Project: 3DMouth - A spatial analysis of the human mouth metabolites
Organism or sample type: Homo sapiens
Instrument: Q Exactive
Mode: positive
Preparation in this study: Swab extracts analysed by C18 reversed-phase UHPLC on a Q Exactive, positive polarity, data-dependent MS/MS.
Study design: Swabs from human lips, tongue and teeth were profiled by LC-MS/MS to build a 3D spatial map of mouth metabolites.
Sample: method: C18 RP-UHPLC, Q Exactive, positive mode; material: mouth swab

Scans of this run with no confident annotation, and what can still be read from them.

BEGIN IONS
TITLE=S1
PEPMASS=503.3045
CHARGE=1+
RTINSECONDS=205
87.0445 11 C4H7O2+
89.0602 96 C4H9O2+ (*CCOCCO)
101.0601 100 C5H9O2+
102.0633 11
103.0757 33 C5H11O2+
104.0790 4
123.0918 48
133.0860 57
134.0893 5
147.1014 13 C7H15O3+
149.0708 22
166.0975 6
177.1121 12 C8H17O4+ (*CCOCCOCCOCCO)
192.0768 5
271.1551 8 C14H23O5+
297.1346 4
314.1604 7
END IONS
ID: [M+H]+ of C22H46O12, probably undecaethylene glycol, OCCOCCOCCOCCOCCOCCOCCOCCOCCOCCOCCO. Likely class: Organooxygen compounds.
Chance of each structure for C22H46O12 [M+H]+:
  undecaethylene glycol, OCCOCCOCCOCCOCCOCCOCCOCCOCCOCCOCCO 83%
  other 17%

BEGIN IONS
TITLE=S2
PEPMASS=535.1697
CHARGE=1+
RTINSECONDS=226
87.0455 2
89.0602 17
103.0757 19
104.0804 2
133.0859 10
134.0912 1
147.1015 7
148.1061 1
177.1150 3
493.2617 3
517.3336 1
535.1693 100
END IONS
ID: Fragments with one fitting formula: 89.0602 C4H9O2+, 87.0455 C4H7O2+. Possible markers: 89.0602 (polyethylene glycol unit). Formula: undetermined. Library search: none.

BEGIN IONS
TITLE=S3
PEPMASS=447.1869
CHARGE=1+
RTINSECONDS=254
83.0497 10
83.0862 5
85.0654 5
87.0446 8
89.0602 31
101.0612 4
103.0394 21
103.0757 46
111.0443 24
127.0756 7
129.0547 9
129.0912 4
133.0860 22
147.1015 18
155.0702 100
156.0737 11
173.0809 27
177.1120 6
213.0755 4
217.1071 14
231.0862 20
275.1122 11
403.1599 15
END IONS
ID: Fragments with one fitting formula: 103.0394 C4H7O3+, 89.0602 C4H9O2+, 87.0446 C4H7O2+, 83.0862 C6H11+. Possible markers: 89.0602 (polyethylene glycol unit). Ranked ion formulas (unconfirmed): C20H31O11+ (score 0.48, explains 96%). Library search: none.

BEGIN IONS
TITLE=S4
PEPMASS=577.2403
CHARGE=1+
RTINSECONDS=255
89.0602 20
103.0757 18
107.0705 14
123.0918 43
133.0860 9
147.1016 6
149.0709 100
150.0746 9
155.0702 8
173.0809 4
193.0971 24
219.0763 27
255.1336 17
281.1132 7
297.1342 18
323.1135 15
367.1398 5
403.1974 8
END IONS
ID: Fragments with one fitting formula: 107.0705 C4H11O3+, 89.0602 C4H9O2+. Possible markers: 89.0602 (polyethylene glycol unit). Formula: undetermined. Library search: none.

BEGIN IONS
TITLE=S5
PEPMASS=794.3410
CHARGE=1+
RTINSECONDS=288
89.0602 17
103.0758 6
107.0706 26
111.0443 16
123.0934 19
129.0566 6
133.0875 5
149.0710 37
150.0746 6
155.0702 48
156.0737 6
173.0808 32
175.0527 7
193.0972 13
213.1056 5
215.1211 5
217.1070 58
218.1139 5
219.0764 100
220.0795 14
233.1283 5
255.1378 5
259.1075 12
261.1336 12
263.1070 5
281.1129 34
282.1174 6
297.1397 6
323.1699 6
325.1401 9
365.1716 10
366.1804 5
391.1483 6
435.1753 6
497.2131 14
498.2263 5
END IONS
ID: Fragments with one fitting formula: 123.0934 C7H11N2+, 107.0706 C4H11O3+, 89.0602 C4H9O2+. Possible markers: 89.0602 (polyethylene glycol unit). Formula: undetermined. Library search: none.

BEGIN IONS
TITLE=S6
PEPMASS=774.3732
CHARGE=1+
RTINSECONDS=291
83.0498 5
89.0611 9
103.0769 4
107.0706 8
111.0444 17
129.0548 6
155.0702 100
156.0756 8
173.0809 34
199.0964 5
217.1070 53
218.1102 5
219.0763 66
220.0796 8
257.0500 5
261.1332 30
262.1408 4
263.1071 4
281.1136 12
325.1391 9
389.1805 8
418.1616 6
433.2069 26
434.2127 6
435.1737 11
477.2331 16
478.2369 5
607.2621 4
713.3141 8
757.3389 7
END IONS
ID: Fragments with one fitting formula: 107.0706 C4H11O3+, 89.0611 C4H9O2+. Formula: undetermined. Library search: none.

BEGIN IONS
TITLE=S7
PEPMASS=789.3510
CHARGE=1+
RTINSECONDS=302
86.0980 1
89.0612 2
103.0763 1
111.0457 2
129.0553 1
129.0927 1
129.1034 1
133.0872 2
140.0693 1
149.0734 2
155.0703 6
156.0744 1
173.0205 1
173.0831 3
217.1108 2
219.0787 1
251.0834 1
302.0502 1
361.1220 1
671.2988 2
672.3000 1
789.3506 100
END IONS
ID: Fragments with one fitting formula: 129.0927 C7H13O2+, 111.0457 C6H7O2+, 89.0612 C4H9O2+, 86.0980 C5H12N+. Possible markers: 89.0612 (polyethylene glycol unit). Formula: undetermined. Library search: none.

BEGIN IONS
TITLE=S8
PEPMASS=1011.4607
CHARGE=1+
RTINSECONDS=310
83.0498 6 C5H7O+
111.0443 18 C6H7O2+
129.0547 6 C6H9O3+
155.0703 100
156.0735 8
173.0809 49 C8H13O4+
217.1070 35 C10H17O5+
219.0765 5
251.0802 8
259.1074 5
261.1327 4 C12H21O6+
361.1169 10 C15H21O10+
389.1806 12 C18H29O9+
433.2069 17 C20H33O10+
649.3060 6 C30H49O15+
END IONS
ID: Ion formula probably C46H75O24+.
Chance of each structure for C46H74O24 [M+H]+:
  O=C(O)CCCCC(=O)OCCOCCOC(=O)CCCCC(=O)OCCOCCOC(=O)CCCCC(=O)OCCOCCOC(=O)CCCCC(=O)OCCOCCOC(=O)CCCCC(=O)O (in silico) 10%
  other 90%

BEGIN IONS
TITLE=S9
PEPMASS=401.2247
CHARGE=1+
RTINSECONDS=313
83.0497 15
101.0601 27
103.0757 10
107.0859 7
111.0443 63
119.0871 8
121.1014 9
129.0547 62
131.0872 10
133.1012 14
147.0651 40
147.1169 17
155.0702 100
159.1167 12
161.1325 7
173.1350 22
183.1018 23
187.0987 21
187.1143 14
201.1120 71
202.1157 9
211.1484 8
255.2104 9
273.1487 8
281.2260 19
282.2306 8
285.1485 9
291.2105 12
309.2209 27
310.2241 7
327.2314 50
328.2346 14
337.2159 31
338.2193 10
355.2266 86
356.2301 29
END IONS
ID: Fragments with one fitting formula: 107.0859 C8H11+. Formula: undetermined. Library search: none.

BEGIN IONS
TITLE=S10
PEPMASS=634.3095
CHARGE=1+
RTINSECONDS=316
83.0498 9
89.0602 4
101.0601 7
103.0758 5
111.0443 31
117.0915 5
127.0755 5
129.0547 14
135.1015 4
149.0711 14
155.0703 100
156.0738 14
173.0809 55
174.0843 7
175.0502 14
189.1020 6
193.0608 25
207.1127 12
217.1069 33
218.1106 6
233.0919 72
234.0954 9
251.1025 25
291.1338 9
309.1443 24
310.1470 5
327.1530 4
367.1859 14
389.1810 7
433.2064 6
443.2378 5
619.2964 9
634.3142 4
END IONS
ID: Ranked ion formulas (unconfirmed): C33H45N3NaO8+ (score 0.09, explains 100%). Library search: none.

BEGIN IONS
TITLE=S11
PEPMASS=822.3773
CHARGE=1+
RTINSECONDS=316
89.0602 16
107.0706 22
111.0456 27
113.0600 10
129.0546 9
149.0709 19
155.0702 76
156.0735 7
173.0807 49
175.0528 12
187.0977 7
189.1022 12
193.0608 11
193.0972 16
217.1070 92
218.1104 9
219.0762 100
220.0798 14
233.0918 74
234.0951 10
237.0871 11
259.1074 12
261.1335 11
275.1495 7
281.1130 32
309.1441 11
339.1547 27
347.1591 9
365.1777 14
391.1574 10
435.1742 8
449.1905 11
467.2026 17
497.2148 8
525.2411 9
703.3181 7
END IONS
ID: Fragments with one fitting formula: 111.0456 C6H7O2+, 107.0706 C4H11O3+, 89.0602 C4H9O2+. Possible markers: 89.0602 (polyethylene glycol unit). Formula: undetermined. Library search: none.

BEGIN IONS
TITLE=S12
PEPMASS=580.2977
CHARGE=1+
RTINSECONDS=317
83.0506 6 C5H7O+
87.0446 51 C4H7O2+
89.0612 5 C4H9O2+
103.0757 9 C5H11O2+
111.0443 14 C6H7O2+
149.0728 8
155.0702 100
156.0738 10
173.0810 15 C8H13O4+
217.1071 16 C10H17O5+
219.0768 5
303.1432 9 C14H23O7+
519.2434 32 C24H39O12+ (loss of C2H7NO)
520.2472 11
END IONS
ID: Ion formula probably C26H46NO13+.

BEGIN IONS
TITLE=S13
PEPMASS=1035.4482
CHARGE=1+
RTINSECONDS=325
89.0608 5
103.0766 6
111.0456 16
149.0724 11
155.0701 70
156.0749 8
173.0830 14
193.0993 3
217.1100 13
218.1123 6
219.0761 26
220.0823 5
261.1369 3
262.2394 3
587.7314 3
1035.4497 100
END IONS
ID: Fragments with one fitting formula: 111.0456 C6H7O2+, 103.0766 C5H11O2+, 89.0608 C4H9O2+. Formula: undetermined. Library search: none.

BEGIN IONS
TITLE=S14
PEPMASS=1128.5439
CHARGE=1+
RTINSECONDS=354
83.0497 8 C5H7O+
111.0444 16 C6H7O2+
127.0756 4 C7H11O2+
129.0547 4 C6H9O3+
155.0703 100
156.0737 12
173.0809 22 C8H13O4+
217.1071 21 C10H17O5+
433.2071 5 C20H33O10+
END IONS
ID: Ion formula probably C51H86NO26+.

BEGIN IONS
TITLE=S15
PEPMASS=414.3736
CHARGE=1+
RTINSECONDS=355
89.0610 2
103.0757 6
119.0857 12 C9H11+
121.0650 9 C8H9O+
121.1026 2 C9H13+
133.0664 2 C9H9O+
147.1188 2 C11H15+
155.0723 4
159.1189 2
161.1348 2
173.1348 2
177.1273 21 C12H17O+
178.1308 3
182.1931 3
233.1682 2
233.1898 32 C16H25O+
234.1929 8
281.2260 4
309.2215 4
327.2315 8
332.2946 5 C22H38NO+ (loss of C6H10)
341.2541 4
387.2609 2
414.3729 100 C28H48NO+ (precursor)
END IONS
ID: Likely formula C28H47NO ([M+H]+, ion C28H48NO+).

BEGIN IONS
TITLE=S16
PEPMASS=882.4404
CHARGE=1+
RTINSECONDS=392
83.0497 7 C5H7O+
89.0602 10 C4H9O2+
103.0757 15 C5H11O2+
111.0443 16 C6H7O2+
127.0771 4 C7H11O2+
129.0546 5 C6H9O3+
133.0876 5
155.0702 100
156.0736 9
173.0808 23 C8H13O4+
217.1069 23 C10H17O5+
389.1801 5 C18H29O9+
433.2068 7 C20H33O10+
865.4050 10 C40H65O20+ (loss of NH3)
866.4109 6 C39H64NO20+ (loss of CH4)
END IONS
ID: Likely formula C40H64O20 ([M+NH4]+, ion C40H68NO20+).
